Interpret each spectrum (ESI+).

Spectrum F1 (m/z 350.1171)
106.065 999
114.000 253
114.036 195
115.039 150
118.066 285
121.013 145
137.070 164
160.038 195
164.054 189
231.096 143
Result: Tentatively Ampicillin, CC1(C)SC2C(NC(=O)C(N)c3ccccc3)C(=O)N2C1C(=O)O or a related isomer (C16H19N3O4S, [M+H]+). Class: Lactams. Elutes at 3.0 min.
Chance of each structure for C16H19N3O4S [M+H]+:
- 0.61 Ampicillin, CC1(C)SC2C(NC(=O)C(N)c3ccccc3)C(=O)N2C1C(=O)O
- 0.39 other

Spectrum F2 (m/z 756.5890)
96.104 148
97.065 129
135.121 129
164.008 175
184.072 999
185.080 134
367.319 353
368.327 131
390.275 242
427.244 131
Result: Best ion formula, uncertain: C43H83NO7P+. Elutes at 8.9 min.

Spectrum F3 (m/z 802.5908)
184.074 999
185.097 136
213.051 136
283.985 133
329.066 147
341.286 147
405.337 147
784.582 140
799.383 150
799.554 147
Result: Best ion formula, uncertain: C44H85NO9P+. This scan alone may not settle the call. Elutes at 9.1 min.

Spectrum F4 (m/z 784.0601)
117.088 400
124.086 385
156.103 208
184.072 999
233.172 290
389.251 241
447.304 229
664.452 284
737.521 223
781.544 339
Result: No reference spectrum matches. Formula: undetermined. Low-mass fragments fit 156.103 C8H14NO2+. Elutes at 10.1 min.

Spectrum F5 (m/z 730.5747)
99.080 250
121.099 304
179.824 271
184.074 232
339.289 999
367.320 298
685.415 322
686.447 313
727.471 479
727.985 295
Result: Fragments: 367.320 C23H43O3+, 339.289 C21H39O3+, 184.074 C5H15NO4P+, 99.080 C6H11O+. Best ion formula, uncertain: C41H81NO7P+. Some main peaks are unassigned, so the spectrum may be mixed. Elutes at 10.3 min.

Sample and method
Species: Mus musculus
MS platform: maXis
Genotype: germ free
Method: extraction ethanol-water (9:1); C18 positive ESI
Health: healthy
Sex: female
Extract: ethanol-water (9:1)
Dataset: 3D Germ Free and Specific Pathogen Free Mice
Keywords: mouse
Accession: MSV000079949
